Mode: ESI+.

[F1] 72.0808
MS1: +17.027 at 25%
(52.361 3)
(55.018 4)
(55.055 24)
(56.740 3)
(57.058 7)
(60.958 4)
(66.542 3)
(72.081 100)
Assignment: Ion formula C4H10N+; adduct and structure open. Retention 25.8 min. Energy setting: 30.
Peaks: 72.081 precursor | 55.055 C4H7+ (loss of NH3)

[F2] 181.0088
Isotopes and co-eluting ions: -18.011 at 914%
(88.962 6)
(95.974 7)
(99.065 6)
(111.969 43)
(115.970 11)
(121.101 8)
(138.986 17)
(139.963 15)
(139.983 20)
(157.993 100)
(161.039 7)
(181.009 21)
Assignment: Likely inorganic or metal-containing ion. Retention 26.3 min. Energy setting: 30.

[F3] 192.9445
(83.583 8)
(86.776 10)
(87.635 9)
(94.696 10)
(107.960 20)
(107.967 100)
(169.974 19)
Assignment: Likely inorganic or metal-containing ion. Retention 25.9 min. Energy setting: 30.

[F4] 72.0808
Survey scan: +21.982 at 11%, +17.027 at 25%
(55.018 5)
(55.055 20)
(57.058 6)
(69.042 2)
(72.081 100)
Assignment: Ion formula C4H10N+; adduct and structure open. Retention 25.4 min. Energy setting: 30.
Peaks: 72.081 precursor | 55.055 C4H7+ (loss of NH3)

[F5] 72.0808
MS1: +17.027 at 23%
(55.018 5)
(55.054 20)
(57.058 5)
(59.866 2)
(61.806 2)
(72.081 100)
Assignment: Ion formula C4H10N+; adduct and structure open. Retention 25.6 min. Energy setting: 30.
Peaks: 72.081 precursor | 55.054 C4H7+ (loss of NH3)

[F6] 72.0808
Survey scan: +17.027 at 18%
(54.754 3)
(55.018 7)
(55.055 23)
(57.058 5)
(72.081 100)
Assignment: Ion formula C4H10N+; adduct and structure open. Retention 26.2 min. Energy setting: 30.
Peaks: 72.081 precursor | 55.055 C4H7+ (loss of NH3)

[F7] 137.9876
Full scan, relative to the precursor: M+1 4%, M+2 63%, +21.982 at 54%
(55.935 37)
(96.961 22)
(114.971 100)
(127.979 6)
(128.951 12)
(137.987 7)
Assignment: Likely inorganic or metal-containing ion. Retention 25.8 min. Energy setting: 30.

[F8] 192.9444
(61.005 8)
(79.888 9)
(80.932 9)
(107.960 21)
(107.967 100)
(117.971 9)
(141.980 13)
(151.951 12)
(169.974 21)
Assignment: Likely inorganic or metal-containing ion. Retention 26.2 min. Energy setting: 30.

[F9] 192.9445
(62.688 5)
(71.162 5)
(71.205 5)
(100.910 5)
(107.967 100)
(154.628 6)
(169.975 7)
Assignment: Likely inorganic or metal-containing ion. This scan alone may not settle the call. Retention 25.5 min. Energy setting: 30.

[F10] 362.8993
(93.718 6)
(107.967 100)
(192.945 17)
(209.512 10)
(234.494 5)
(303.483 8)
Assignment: Probably not a sample metabolite as such: salt cluster ion, N4O12Na5+. Retention 26.0 min. Energy setting: 30.

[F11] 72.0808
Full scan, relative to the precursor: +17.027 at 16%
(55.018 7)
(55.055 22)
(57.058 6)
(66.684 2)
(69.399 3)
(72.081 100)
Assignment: Ion formula C4H10N+; adduct and structure open. Retention 25.6 min. Energy setting: 30.
Peaks: 72.081 precursor | 55.055 C4H7+ (loss of NH3)

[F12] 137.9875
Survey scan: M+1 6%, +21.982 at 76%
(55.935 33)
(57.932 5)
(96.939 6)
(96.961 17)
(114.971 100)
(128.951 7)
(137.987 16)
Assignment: Likely inorganic or metal-containing ion. Retention 26.2 min. Energy setting: 30.

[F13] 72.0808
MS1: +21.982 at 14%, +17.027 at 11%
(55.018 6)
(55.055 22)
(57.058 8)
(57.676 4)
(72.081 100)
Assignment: Likely formula C4H9N ([M+H]+, ion C4H10N+). Retention 26.1 min. Energy setting: 30.
Structure candidates for C4H9N [M+H]+, most likely first: Pyrrolidine, C1CCNC1: 0.35 | butan-2-imine, CCC(C)=N: 0.04 | none of these: 0.61
Peaks: 72.081 precursor | 55.055 C4H7+ (loss of NH3)

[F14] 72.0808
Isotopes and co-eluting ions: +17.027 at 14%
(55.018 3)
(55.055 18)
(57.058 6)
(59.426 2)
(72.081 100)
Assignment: Likely formula C4H9N ([M+H]+, ion C4H10N+). Retention 25.4 min. Energy setting: 30.
Structure candidates for C4H9N [M+H]+, most likely first: Pyrrolidine, C1CCNC1: 0.35 | butan-2-imine, CCC(C)=N: 0.04 | none of these: 0.61
Peaks: 72.081 precursor | 55.055 C4H7+ (loss of NH3)

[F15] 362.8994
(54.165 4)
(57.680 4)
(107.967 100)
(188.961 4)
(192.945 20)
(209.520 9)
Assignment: Probably not a sample metabolite as such: salt cluster ion, N4O12Na5+. This scan alone may not settle the call. Retention 25.4 min. Energy setting: 30.

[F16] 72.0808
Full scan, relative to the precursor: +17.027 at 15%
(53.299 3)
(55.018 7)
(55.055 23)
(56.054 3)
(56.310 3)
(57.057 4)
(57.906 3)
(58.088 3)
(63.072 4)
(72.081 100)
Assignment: Ion formula C4H10N+; adduct and structure open. This scan alone may not settle the call. Retention 26.1 min. Energy setting: 30.

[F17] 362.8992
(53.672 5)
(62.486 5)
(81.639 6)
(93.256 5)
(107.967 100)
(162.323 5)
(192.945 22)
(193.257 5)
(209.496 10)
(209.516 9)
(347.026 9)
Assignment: Probably not a sample metabolite as such: salt cluster ion, N4O12Na5+. This scan alone may not settle the call. Retention 25.7 min. Energy setting: 30.

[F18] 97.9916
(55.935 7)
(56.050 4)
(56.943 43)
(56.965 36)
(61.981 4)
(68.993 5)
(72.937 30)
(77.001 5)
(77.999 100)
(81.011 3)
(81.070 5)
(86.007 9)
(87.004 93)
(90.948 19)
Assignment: Probably not a sample metabolite as such: magnesium adduct ion, MgC2H4NS+. The spectrum may be mixed. Retention 25.7 min. Energy setting: 30.

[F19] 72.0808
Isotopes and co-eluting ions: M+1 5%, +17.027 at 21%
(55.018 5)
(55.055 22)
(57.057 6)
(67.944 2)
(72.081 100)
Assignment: Ion formula C4H10N+; adduct and structure open. Retention 25.7 min. Energy setting: 30.
Peaks: 72.081 precursor | 55.055 C4H7+ (loss of NH3)

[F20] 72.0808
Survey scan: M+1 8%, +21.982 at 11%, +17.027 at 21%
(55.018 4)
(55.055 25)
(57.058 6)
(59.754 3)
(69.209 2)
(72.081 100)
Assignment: Ion formula C4H10N+; adduct and structure open. Retention 25.8 min. Energy setting: 30.
Peaks: 72.081 precursor | 55.055 C4H7+ (loss of NH3)

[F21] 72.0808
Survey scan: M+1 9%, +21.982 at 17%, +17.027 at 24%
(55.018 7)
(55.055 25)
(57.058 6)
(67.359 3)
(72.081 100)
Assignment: Ion formula C4H10N+; adduct and structure open. Retention 25.9 min. Energy setting: 30.
Peaks: 72.081 precursor | 55.055 C4H7+ (loss of NH3)

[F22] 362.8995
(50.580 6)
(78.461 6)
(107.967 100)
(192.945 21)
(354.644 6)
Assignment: Probably not a sample metabolite as such: salt cluster ion, N4O12Na5+. Retention 26.1 min. Energy setting: 30.

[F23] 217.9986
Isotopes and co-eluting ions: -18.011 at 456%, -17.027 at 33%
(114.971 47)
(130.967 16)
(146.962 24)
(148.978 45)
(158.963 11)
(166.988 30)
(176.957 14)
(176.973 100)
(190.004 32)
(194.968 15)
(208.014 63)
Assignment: Likely inorganic or metal-containing ion. Retention 25.4 min. Energy setting: 30.

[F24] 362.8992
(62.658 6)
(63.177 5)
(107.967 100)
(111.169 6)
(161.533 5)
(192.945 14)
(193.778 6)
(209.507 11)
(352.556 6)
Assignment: Probably not a sample metabolite as such: salt cluster ion, N4O12Na5+. This scan alone may not settle the call. Retention 25.9 min. Energy setting: 30.

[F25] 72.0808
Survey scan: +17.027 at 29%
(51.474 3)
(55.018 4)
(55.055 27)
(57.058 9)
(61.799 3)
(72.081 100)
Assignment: Likely formula C4H9N ([M+H]+, ion C4H10N+). Retention 26.0 min. Energy setting: 30.
Structure candidates for C4H9N [M+H]+, most likely first: Pyrrolidine, C1CCNC1: 0.35 | butan-2-imine, CCC(C)=N: 0.04 | none of these: 0.61
Peaks: 72.081 precursor | 55.055 C4H7+ (loss of NH3)

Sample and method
Acquired on: Thermo Q Exactive Orbitrap
This injection: run type: pooled QC; material: Feces; chromatography: Reversed phase; Thermo Hypersil GOLD aQ (100 x 2.1mm,1.9um)
Project: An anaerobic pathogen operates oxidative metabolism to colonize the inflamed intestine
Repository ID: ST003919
